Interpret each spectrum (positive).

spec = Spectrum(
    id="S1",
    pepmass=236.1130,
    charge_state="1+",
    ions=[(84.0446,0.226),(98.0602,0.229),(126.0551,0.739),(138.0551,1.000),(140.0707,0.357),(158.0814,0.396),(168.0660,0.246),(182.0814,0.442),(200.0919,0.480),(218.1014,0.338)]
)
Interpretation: [M+H]+ of C9H17NO6; probably Methyl 2-acetamido-2-deoxy-glucopyranoside, COC1OC(CO)C(O)C(O)C1NC(C)=O or a near isomer. Class: Organooxygen compounds. Confidence 0.75. RT 50 s.
Assigned peaks: m/z 84.0446 C4H6NO+; m/z 98.0602 C5H8NO+; m/z 126.0551 C6H8NO2+; m/z 138.0551 C7H8NO2+; m/z 140.0707 C7H10NO2+; m/z 158.0814 C7H12NO3+; m/z 168.0660 C8H10NO3+; m/z 182.0814 C9H12NO3+; m/z 200.0919 C9H14NO4+

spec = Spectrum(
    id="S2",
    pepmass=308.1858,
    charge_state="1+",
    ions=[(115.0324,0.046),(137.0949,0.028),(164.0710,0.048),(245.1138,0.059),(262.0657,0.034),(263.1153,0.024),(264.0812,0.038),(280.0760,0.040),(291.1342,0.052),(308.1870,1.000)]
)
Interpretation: Tentative composition C17H26NO4+. A better scan would help confirm this. RT 51 s.

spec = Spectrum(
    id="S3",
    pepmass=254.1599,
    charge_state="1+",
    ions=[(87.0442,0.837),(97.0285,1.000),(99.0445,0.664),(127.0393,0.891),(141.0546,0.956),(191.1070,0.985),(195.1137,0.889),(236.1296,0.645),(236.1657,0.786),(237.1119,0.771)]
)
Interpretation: Tentative composition C10H24NO6+. This spectrum alone may not be enough to confirm it. RT 51 s.

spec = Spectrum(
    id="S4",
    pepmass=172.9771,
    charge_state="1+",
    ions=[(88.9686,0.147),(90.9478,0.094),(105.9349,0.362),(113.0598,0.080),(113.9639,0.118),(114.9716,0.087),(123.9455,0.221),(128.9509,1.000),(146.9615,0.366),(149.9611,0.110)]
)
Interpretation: Likely inorganic or metal-containing ion. Confidence 0.80. RT 53 s.

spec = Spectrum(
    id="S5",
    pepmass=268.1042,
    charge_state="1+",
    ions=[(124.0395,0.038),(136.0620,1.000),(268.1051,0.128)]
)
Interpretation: Likely Adenosine, Nc1ncnc2c1ncn2C1OC(CO)C(O)C1O (C10H13N5O4, [M+H]+). Confidence 0.81. RT 55 s.
Assigned peaks: m/z 136.0620 C5H6N5+ protonated adenine; m/z 268.1051 C10H14N5O4+ (precursor)
Candidates for C10H13N5O4 [M+H]+, with the chance of each: Adenosine, Nc1ncnc2c1ncn2C1OC(CO)C(O)C1O: 0.81; other: 0.19

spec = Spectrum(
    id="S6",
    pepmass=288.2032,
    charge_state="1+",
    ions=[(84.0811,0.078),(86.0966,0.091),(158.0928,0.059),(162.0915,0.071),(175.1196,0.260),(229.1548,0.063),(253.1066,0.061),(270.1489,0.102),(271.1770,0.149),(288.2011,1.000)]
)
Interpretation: Mass differences fit NH3 to 271.1770. Small ions: 158.0928 C6H12N3O2+, 86.0966 C5H12N+, 84.0811 C5H10N+. Commonly read as 86.0966 (leucine or isoleucine immonium), 84.0811 (lysine or pipecolate immonium), though other structures fit. Formula: undetermined. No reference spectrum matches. RT 56 s.

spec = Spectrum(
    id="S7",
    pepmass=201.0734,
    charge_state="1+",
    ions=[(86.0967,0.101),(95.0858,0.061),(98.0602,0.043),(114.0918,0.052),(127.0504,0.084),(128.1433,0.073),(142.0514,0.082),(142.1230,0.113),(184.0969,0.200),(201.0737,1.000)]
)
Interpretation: Small ions: 127.0504 C5H7N2O2+, 98.0602 C5H8NO+. Formula: undetermined. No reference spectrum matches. RT 57 s.

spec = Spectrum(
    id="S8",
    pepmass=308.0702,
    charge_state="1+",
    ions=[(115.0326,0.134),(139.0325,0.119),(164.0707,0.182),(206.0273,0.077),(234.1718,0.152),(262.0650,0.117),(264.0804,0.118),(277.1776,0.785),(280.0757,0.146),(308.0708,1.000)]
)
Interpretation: C13H14N3O4S+; most likely C13H13N3O4S as [M+H]+. No structure assigned. RT 58 s.

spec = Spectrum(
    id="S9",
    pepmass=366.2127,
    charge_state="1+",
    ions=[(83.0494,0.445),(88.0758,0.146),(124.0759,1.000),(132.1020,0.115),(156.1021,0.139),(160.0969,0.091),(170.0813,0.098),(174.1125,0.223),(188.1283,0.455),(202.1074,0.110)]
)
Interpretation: C16H32NO8+; most likely C16H31NO8 as [M+H]+. No structure assigned. Confidence 0.81. RT 60 s.
Assigned peaks: m/z 83.0494 C5H7O+; m/z 88.0758 C4H10NO+; m/z 124.0759 C7H10NO+; m/z 132.1020 C6H14NO2+; m/z 156.1021 C8H14NO2+; m/z 160.0969 C7H14NO3+; m/z 170.0813 C8H12NO3+; m/z 174.1125 C8H16NO3+; m/z 188.1283 C9H18NO3+; m/z 202.1074 C9H16NO4+

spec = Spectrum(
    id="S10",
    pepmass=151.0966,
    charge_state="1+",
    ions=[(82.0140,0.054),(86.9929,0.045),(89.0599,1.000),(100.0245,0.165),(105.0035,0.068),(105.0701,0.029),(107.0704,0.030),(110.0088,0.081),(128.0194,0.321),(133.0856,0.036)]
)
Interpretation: Likely Triethylene glycol, OCCOCCOCCO (C6H14O4, [M+H]+). Class: Organooxygen compounds. Confidence 0.80. RT 64 s.
Assigned peaks: m/z 89.0599 C4H9O2+
Candidates for C6H14O4 [M+H]+, with the chance of each: Triethylene glycol, OCCOCCOCCO: 0.80; other: 0.20

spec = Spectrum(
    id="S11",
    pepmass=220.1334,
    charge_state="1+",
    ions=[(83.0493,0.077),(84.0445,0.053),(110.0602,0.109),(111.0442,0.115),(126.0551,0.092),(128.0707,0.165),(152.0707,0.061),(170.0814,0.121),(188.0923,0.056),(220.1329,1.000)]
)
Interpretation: C13H18NO2+; most likely C13H17NO2 as [M+H]+. No structure assigned. Confidence 0.78. RT 67 s.
Assigned peaks: m/z 83.0493 C5H7O+; m/z 84.0445 C4H6NO+; m/z 110.0602 C6H8NO+; m/z 111.0442 C6H7O2+; m/z 126.0551 C6H8NO2+; m/z 128.0707 C6H10NO2+; m/z 152.0707 C8H10NO2+; m/z 220.1329 C13H18NO2+ (precursor)

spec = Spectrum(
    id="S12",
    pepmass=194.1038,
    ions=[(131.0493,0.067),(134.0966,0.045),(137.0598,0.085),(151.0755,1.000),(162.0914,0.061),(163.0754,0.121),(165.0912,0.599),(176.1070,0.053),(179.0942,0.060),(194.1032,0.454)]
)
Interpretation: C8H12N5O+; most likely C8H11N5O as [M+H]+. No structure assigned. RT 69 s.

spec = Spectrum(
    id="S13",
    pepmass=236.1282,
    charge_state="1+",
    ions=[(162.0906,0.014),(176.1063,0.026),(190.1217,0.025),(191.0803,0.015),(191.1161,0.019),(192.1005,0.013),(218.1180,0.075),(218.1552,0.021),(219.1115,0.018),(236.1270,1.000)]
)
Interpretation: Ion formula C13H18NO3+; adduct and structure open. A better scan would help confirm this. Confidence 0.97. RT 70 s.
Assigned peaks: m/z 162.0906 C10H12NO+; m/z 176.1063 C11H14NO+; m/z 218.1180 C13H16NO2+; m/z 236.1270 C13H18NO3+ (precursor)

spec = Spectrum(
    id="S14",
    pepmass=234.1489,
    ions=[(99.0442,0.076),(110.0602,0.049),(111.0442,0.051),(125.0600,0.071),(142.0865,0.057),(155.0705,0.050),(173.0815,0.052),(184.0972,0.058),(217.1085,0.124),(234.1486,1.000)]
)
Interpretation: Tentative composition C14H20NO2+. A better scan would help confirm this. Confidence 0.80. RT 71 s.
Assigned peaks: m/z 99.0442 C5H7O2+; m/z 110.0602 C6H8NO+; m/z 111.0442 C6H7O2+; m/z 125.0600 C7H9O2+; m/z 142.0865 C7H12NO2+; m/z 234.1486 C14H20NO2+ (precursor)

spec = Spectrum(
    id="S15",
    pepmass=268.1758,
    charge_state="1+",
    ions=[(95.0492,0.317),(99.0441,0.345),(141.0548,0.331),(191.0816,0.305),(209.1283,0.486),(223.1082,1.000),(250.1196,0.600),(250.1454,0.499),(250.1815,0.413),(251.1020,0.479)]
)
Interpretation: Formula: undetermined. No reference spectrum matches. RT 73 s.

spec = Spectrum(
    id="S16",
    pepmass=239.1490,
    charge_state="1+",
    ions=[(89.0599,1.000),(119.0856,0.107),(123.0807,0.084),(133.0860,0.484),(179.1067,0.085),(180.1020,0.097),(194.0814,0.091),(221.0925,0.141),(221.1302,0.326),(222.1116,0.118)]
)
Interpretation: Small ions: 89.0599 C4H9O2+. Commonly read as 89.0599 (polyethylene glycol unit), though other structures fit. Formula: undetermined. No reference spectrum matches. RT 77 s.

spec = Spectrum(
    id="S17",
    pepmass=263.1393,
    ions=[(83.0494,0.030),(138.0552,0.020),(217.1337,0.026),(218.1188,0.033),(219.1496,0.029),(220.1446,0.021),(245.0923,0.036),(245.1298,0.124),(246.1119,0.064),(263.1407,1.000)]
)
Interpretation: Ion formula C14H19N2O3+; adduct and structure open. Confidence 0.91. RT 78 s.
Assigned peaks: m/z 83.0494 C5H7O+; m/z 138.0552 C7H8NO2+; m/z 217.1337 C13H17N2O+; m/z 219.1496 C13H19N2O+; m/z 246.1119 C14H16NO3+; m/z 263.1407 C14H19N2O3+ (precursor)
Candidates, with the chance of each: Prolylyphenylalanine, O=C(O)C(Cc1ccccc1)NC(=O)C1CCCN1 as [M+H]+: 0.07; NCCCC(NC(Cc1ccccc1)C(=O)O)C(=O)O as [M+H-H2O]+: 0.06; other: 0.87

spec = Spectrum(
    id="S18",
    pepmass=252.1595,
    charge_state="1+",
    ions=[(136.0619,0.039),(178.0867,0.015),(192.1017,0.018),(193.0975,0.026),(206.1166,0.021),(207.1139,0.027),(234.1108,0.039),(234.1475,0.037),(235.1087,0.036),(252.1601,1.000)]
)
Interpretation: Ion formula C14H22NO3+; adduct and structure open. A better scan would help confirm this. RT 79 s.

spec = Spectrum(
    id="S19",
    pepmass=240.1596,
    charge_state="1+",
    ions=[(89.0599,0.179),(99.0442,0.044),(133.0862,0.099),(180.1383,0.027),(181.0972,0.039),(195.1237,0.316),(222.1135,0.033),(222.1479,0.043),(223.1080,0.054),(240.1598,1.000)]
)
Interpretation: Tentative composition C13H22NO3+. A better scan would help confirm this. RT 83 s.

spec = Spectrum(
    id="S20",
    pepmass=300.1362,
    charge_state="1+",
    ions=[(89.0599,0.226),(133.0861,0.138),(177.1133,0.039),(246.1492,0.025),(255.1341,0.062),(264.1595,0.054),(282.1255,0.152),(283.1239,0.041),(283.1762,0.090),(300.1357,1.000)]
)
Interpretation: Mass differences fit H2O to 282.1255. Small ions: 89.0599 C4H9O2+. Commonly read as 89.0599 (polyethylene glycol unit), though other structures fit. Tentative formulas, best first: C14H23NO4P+, score 0.84; C15H23ClNO3+, score 0.14. If right, neutral C14H22NO4P, [M+H]+. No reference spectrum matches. RT 85 s.

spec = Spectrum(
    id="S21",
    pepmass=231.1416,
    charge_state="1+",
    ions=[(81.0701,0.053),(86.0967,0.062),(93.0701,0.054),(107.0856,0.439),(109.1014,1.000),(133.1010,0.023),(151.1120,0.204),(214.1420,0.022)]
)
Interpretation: Tentative formulas, best first: C12H23O2S+, score 0.76. Assuming C12H23O2S+: assigned ions: 151.1120 C10H15O+, 109.1014 C8H13+, 107.0856 C8H11+, 93.0701 C7H9+, 81.0701 C6H9+. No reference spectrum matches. RT 88 s.

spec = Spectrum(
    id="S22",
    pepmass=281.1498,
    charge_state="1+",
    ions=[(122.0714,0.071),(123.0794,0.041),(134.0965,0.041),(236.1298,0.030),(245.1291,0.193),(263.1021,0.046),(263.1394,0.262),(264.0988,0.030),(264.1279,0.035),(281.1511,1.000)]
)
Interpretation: Tentative composition C14H21N2O4+. A better scan would help confirm this. Confidence 0.90. RT 89 s.
Assigned peaks: m/z 134.0965 C9H12N+; m/z 245.1291 C14H17N2O2+; m/z 263.1394 C14H19N2O3+; m/z 281.1511 C14H21N2O4+ (precursor)

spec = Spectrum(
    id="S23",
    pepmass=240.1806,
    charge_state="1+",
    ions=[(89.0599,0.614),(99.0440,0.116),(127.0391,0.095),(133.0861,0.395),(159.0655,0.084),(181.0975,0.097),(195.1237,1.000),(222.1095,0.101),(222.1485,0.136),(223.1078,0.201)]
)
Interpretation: C10H26NO5+; most likely C10H22O5 as [M+NH4]+. No structure assigned. Confidence 0.86. RT 91 s.
Assigned peaks: m/z 89.0599 C4H9O2+; m/z 99.0440 C5H7O2+; m/z 195.1237 C8H19O5+
Candidates for C10H22O5 [M+NH4]+, with the chance of each: 3,6,9,12-Tetraoxatetradecan-1-ol, CCOCCOCCOCCOCCO: 0.43; other: 0.57

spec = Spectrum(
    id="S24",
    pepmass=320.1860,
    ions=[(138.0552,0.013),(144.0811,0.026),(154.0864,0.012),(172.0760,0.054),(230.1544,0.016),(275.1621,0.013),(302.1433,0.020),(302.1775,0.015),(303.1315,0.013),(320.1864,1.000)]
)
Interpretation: Tentative composition C18H26NO4+. Confidence 0.81. RT 93 s.
Assigned peaks: m/z 138.0552 C7H8NO2+; m/z 144.0811 C10H10N+; m/z 154.0864 C8H12NO2+; m/z 172.0760 C11H10NO+; m/z 230.1544 C15H20NO+; m/z 320.1864 C18H26NO4+ (precursor)

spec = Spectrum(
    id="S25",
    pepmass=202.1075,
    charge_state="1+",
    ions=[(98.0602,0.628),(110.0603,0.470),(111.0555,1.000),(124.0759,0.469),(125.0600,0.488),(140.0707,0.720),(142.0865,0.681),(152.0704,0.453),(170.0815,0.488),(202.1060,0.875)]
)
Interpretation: Ion formula C9H16NO4+; adduct and structure open. Confidence 1.00. RT 96 s.
Assigned peaks: m/z 98.0602 C5H8NO+; m/z 110.0603 C6H8NO+; m/z 124.0759 C7H10NO+; m/z 125.0600 C7H9O2+; m/z 140.0707 C7H10NO2+; m/z 142.0865 C7H12NO2+; m/z 152.0704 C8H10NO2+; m/z 170.0815 C8H12NO3+; m/z 202.1060 C9H16NO4+ (precursor)

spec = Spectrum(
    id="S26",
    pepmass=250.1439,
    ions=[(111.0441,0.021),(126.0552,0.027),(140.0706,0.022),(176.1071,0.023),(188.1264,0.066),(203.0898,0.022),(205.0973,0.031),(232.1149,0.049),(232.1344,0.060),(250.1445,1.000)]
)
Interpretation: Tentative composition C14H20NO3+. Confidence 0.81. RT 99 s.
Assigned peaks: m/z 111.0441 C6H7O2+; m/z 126.0552 C6H8NO2+; m/z 140.0706 C7H10NO2+; m/z 176.1071 C11H14NO+; m/z 232.1344 C14H18NO2+; m/z 250.1445 C14H20NO3+ (precursor)

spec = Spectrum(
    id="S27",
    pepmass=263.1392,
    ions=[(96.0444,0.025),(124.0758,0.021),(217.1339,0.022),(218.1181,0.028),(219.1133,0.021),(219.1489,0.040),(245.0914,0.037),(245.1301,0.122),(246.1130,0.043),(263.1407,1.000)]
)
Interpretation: Tentative composition C14H19N2O3+. Confidence 0.69. RT 99 s.
Assigned peaks: m/z 96.0444 C5H6NO+; m/z 124.0758 C7H10NO+; m/z 217.1339 C13H17N2O+; m/z 218.1181 C13H16NO2+; m/z 219.1133 C12H15N2O2+; m/z 219.1489 C13H19N2O+; m/z 246.1130 C14H16NO3+; m/z 263.1407 C14H19N2O3+ (precursor)

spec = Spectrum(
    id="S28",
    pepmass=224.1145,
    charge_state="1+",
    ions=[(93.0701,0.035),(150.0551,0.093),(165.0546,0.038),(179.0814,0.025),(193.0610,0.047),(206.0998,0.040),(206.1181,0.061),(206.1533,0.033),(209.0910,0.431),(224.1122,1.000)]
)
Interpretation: Small ions: 93.0701 C7H9+. Formula: undetermined. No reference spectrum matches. RT 100 s.

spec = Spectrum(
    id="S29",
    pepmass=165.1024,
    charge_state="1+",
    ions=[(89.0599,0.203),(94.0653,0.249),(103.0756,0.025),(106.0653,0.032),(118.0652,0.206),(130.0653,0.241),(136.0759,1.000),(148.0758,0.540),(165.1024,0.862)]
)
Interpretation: Likely Kynuramine, NCCC(=O)c1ccccc1N (C9H12N2O, [M+H]+). Confidence 0.80. RT 109 s.
Assigned peaks: m/z 94.0653 C6H8N+; m/z 118.0652 C8H8N+; m/z 130.0653 C9H8N+; m/z 136.0759 C8H10NO+; m/z 148.0758 C9H10NO+; m/z 165.1024 C9H13N2O+ (precursor)
Candidates for C9H12N2O [M+H]+, with the chance of each: Kynuramine, NCCC(=O)c1ccccc1N: 0.80; other: 0.20

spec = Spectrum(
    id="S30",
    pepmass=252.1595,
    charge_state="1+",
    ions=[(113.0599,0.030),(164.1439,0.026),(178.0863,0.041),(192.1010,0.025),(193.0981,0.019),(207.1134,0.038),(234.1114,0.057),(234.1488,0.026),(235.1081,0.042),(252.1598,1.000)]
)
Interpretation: Ion formula C14H22NO3+; adduct and structure open. Confidence 0.91. RT 110 s.
Assigned peaks: m/z 113.0599 C6H9O2+; m/z 164.1439 C11H18N+; m/z 178.0863 C10H12NO2+; m/z 234.1488 C14H20NO2+; m/z 252.1598 C14H22NO3+ (precursor)

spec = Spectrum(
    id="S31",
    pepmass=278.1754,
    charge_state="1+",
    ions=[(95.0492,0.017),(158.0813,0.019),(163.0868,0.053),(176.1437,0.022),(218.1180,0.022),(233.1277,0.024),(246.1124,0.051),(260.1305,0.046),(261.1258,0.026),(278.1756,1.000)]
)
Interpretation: Tentative composition C16H24NO3+. Confidence 0.70. RT 111 s.
Assigned peaks: m/z 95.0492 C6H7O+; m/z 158.0813 C7H12NO3+; m/z 176.1437 C12H18N+; m/z 218.1180 C13H16NO2+; m/z 278.1756 C16H24NO3+ (precursor)

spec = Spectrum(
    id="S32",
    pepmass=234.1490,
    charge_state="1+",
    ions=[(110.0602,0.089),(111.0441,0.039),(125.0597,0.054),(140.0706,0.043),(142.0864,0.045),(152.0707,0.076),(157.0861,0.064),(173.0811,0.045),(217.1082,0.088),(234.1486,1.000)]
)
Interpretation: Tentative composition C14H20NO2+. Confidence 0.72. RT 111 s.
Assigned peaks: m/z 110.0602 C6H8NO+; m/z 111.0441 C6H7O2+; m/z 125.0597 C7H9O2+; m/z 140.0706 C7H10NO2+; m/z 142.0864 C7H12NO2+; m/z 152.0707 C8H10NO2+; m/z 234.1486 C14H20NO2+ (precursor)

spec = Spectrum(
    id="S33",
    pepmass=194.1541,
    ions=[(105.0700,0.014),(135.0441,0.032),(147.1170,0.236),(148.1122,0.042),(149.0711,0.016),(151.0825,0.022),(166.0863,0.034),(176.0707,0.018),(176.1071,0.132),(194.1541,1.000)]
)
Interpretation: C12H20NO+; most likely C12H19NO as [M+H]+. No structure assigned. Confidence 0.89. RT 112 s.
Assigned peaks: m/z 105.0700 C8H9+; m/z 147.1170 C11H15+; m/z 148.1122 C10H14N+; m/z 194.1541 C12H20NO+ (precursor)

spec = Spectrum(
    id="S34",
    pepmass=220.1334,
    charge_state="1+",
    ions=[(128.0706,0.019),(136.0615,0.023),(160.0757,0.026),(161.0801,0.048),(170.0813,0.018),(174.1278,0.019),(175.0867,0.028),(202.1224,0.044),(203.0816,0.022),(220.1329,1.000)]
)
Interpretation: Tentative composition C13H18NO2+. Confidence 0.78. RT 112 s.
Assigned peaks: m/z 128.0706 C6H10NO2+; m/z 160.0757 C10H10NO+; m/z 174.1278 C12H16N+; m/z 202.1224 C13H16NO+; m/z 220.1329 C13H18NO2+ (precursor)

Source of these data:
Source given for the study: Ocean Environmental Samples
Acquired on: Q Exactive
Sample: method: Q Exactive
Dataset: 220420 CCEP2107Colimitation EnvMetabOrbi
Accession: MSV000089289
